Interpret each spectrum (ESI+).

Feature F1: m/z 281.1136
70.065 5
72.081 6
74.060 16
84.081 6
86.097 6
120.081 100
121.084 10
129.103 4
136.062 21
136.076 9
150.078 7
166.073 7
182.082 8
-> Likely H-phe-asp-oh, NC(Cc1ccccc1)C(=O)NC(CC(=O)O)C(=O)O or a close isomer (C13H16N2O5, [M+H]+). Class: Carboxylic acids and derivatives. Confidence 0.70. Retention time: 31 s.
Annotated peaks: 70.065 C4H8N+; 72.081 C4H10N+; 74.060 C3H8NO+; 84.081 C5H10N+; 86.097 C5H12N+; 120.081 C8H10N+; 129.103 C6H13N2O+; 136.076 C8H10NO+; 182.082 C9H12NO3+ (C4H5NO2 lost)
Chance of each structure for C13H16N2O5 [M+H]+: 0.70 H-phe-asp-oh, NC(Cc1ccccc1)C(=O)NC(CC(=O)O)C(=O)O; 0.30 something else

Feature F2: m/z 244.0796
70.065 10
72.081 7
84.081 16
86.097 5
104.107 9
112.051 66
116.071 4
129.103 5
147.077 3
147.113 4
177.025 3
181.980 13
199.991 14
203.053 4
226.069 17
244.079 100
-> C8H15NNaO6+; most likely C8H15NO6 as [M+Na]+. No structure assigned. Retention time: 16 s.

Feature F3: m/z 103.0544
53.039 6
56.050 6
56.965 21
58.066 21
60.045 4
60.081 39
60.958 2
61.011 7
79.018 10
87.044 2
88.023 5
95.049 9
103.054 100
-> Best ion formula, uncertain: C8H7+. The call may need more than this one scan. Retention time: 32 s.

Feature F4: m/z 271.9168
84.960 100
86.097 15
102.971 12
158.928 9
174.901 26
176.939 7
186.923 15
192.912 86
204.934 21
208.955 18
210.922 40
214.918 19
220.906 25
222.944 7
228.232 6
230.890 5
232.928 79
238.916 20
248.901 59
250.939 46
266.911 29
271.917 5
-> Reads as inorganic or metal-containing ion. Confidence 0.80. Retention time: 8 s.

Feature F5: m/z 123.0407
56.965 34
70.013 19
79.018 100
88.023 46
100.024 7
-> Probably not a sample metabolite as such: magnesium adduct ion, MgC4H7N2O+. A better scan would help confirm this. Confidence 0.73. Retention time: 14 s.

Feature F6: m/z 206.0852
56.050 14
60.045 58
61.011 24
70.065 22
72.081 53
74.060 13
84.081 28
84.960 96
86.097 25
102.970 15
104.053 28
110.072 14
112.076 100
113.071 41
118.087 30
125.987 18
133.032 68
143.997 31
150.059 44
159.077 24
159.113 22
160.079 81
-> [M+H]+ of C8H15NO3S; best candidate, uncertain: N-propanoyl-methionine, CCC(=O)NC(CCSC)C(=O)O. Confidence 0.51. Retention time: 23 s.
Annotated peaks: 56.050 C3H6N+; 60.045 C2H6NO+; 61.011 C2H5S+; 70.065 C4H8N+; 72.081 C4H10N+; 74.060 C3H8NO+; 84.081 C5H10N+; 86.097 C5H12N+; 104.053 C4H10NS+; 112.076 C6H10NO+ (C2H6O2S lost); 118.087 C5H12NO2+ (C3H4OS lost); 133.032 C5H9O2S+ (C3H7NO lost); 150.059 C5H12NO2S+ (C3H4O lost); 160.079 C7H14NOS+ (CH2O2 lost)
Chance of each structure for C8H15NO3S [M+H]+: 0.51 N-propanoyl-methionine, CCC(=O)NC(CCSC)C(=O)O; 0.49 something else

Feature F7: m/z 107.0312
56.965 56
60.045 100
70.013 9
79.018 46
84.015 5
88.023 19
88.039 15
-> Not annotated. Retention time: 18 s.

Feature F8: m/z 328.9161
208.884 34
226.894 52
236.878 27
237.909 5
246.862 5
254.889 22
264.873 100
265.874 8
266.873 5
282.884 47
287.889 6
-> Reads as inorganic or metal-containing ion. Confidence 0.80. Retention time: 9 s.

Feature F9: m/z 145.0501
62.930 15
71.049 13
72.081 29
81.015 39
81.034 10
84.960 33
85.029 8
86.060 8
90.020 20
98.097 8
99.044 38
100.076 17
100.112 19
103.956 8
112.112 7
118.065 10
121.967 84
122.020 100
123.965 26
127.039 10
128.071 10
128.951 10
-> The ion is C6H9O4+. Some main peaks are unassigned, so the spectrum may be mixed. Retention time: 5 s.

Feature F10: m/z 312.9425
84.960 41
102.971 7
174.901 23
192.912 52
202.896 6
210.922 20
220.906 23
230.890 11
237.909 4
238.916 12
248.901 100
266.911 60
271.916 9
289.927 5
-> Reads as inorganic or metal-containing ion. Confidence 0.80. Retention time: 10 s.

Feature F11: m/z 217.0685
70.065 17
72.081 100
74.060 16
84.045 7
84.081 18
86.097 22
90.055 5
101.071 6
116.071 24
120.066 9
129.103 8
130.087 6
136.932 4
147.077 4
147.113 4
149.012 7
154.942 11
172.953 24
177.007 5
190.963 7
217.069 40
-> By mass alone: 101.071 C4H9N2O+, 84.045 C4H6NO+, 74.060 C3H8NO+, 70.065 C4H8N+. Often a marker: 70.065 (proline immonium); isomers are possible. Retention time: 18 s.

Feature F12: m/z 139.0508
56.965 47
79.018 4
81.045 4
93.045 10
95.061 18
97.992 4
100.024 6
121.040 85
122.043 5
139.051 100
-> [M+H]+ of C6H6N2O2, probably Urocanic acid, O=C(O)C=Cc1cnc[nH]1. Class: Azoles. Confidence 0.88. Retention time: 17 s.
Annotated peaks: 79.018 C5H3O+ (CH4N2O lost); 81.045 C4H5N2+ (C2H2O2 lost); 93.045 C5H5N2+ (CH2O2 lost); 95.061 C5H7N2+ (CO2 lost); 121.040 C6H5N2O+ (H2O lost); 139.051 C6H7N2O2+ (precursor)
Chance of each structure for C6H6N2O2 [M+H]+: 0.88 Urocanic acid, O=C(O)C=Cc1cnc[nH]1; 0.04 2-(1H-pyrimidin-6-ylidene)acetic acid, O=C(O)C=C1C=CN=CN1; 0.08 something else

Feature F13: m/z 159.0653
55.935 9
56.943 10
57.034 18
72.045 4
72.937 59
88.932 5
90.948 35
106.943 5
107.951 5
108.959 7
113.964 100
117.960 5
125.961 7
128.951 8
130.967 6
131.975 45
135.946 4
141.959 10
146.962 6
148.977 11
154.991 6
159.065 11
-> Best ion formula, uncertain: C7H11O4+. Possibly formed in the source. Some main peaks are unassigned, so the spectrum may be mixed. Retention time: 8 s.

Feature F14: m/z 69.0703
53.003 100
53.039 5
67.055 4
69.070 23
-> Best ion formula, uncertain: C5H9+. Retention time: 23 s.

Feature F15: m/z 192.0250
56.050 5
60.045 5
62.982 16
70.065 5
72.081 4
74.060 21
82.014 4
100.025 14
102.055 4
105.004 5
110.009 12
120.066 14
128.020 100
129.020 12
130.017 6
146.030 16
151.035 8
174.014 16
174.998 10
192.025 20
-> Precursor loses NH3 to 174.998, H2O to 174.014, C5H7NO3 to 62.982. Retention time: 16 s.

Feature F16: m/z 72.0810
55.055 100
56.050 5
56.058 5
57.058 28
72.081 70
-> The ion is C4H10N+. Confidence 1.00. Retention time: 26 s.
Annotated peaks: 55.055 C4H7+ (NH3 lost); 56.050 C3H6N+ (CH4 lost); 72.081 C4H10N+ (precursor)

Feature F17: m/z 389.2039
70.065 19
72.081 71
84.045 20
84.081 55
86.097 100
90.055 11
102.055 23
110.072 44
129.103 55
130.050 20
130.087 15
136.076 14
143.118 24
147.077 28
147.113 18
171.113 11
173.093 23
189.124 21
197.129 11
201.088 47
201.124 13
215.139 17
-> Candidate ion formulas, none certain: C16H29N4O7+ (100% of fragment height). If right, neutral C16H28N4O7, [M+H]+. If C16H29N4O7+: main product ions: 215.139 C10H19N2O3+, 201.124 C9H17N2O3+, 201.088 C8H13N2O4+, 197.129 C10H17N2O2+, 189.124 C8H17N2O3+, 173.093 C7H13N2O3+, 171.113 C8H15N2O2+, 147.113 C6H15N2O2+, 147.077 C5H11N2O3+, 143.118 C7H15N2O+, 136.076 C8H10NO+, 130.087 C6H12NO2+, 130.050 C5H8NO3+, 129.103 C6H13N2O+, 110.072 C5H8N3+, 102.055 C4H8NO2+, 90.055 C3H8NO2+, 86.097 C5H12N+, 84.081 C5H10N+, 84.045 C4H6NO+, 72.081 C4H10N+, 70.065 C4H8N+. Retention time: 27 s.

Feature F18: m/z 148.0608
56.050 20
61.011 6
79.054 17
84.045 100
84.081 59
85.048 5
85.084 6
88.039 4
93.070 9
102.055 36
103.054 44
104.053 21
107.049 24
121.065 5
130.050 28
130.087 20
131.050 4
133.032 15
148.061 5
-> glutamic acid, NC(CCC(=O)O)C(=O)O; C5H9NO4, [M+H]+. No standard was run. Retention time: 33 s.

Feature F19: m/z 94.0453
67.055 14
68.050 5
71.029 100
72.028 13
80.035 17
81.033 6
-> Not annotated. Retention time: 7 s.

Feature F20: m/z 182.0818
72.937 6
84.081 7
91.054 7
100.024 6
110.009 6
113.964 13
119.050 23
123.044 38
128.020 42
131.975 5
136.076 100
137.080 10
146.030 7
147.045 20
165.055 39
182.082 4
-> [M+H]+ of C9H11NO3, probably Tyrosine, NC(Cc1ccc(O)cc1)C(=O)O. Class: Carboxylic acids and derivatives. Confidence 0.88. Retention time: 18 s.
Annotated peaks: 84.081 C5H10N+ (C4H2O3 lost); 91.054 C7H7+ benzyl/tropylium; 119.050 C8H7O+ (CH5NO2 lost); 123.044 C7H7O2+ (C2H5NO lost); 136.076 C8H10NO+ tyrosine immonium; 147.045 C9H7O2+ (H2O + NH3 lost); 165.055 C9H9O3+ (NH3 lost); 182.082 C9H12NO3+ (precursor)
Chance of each structure for C9H11NO3 [M+H]+: 0.88 Tyrosine, NC(Cc1ccc(O)cc1)C(=O)O; 0.12 something else

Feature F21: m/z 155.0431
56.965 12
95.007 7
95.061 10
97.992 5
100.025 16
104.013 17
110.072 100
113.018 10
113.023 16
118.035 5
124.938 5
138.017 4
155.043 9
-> Best ion formula, uncertain: C4H8N2NaO3+. The call may need more than this one scan. Some main peaks are unassigned, so the spectrum may be mixed. Retention time: 16 s.

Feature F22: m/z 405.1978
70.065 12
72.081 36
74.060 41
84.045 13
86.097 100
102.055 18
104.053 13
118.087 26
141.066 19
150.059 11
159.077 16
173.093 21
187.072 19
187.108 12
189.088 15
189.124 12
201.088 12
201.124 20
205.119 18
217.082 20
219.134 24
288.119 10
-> C16H29N4O8+; most likely C16H28N4O8 as [M+H]+. No structure assigned. Class: Polypeptides. Confidence 0.89. Retention time: 30 s.
Annotated peaks: 70.065 C4H8N+; 72.081 C4H10N+; 74.060 C3H8NO+; 84.045 C4H6NO+; 86.097 C5H12N+; 102.055 C4H8NO2+; 118.087 C5H12NO2+; 141.066 C6H9N2O2+; 159.077 C6H11N2O3+; 173.093 C7H13N2O3+; 187.072 C7H11N2O4+; 187.108 C8H15N2O3+; 189.088 C7H13N2O4+; 189.124 C8H17N2O3+; 201.088 C8H13N2O4+; 201.124 C9H17N2O3+; 205.119 C8H17N2O4+; 217.082 C8H13N2O5+; 219.134 C9H19N2O4+; 288.119 C11H18N3O6+

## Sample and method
Sample origin: Mus musculus
MS platform: Q-Exactive
Preparation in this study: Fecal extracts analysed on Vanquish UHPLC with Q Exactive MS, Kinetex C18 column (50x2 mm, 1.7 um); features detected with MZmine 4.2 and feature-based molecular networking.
Material: feces
Genotype: Apoe knockout
Dataset: ApoEKO IHC mousegut
MassIVE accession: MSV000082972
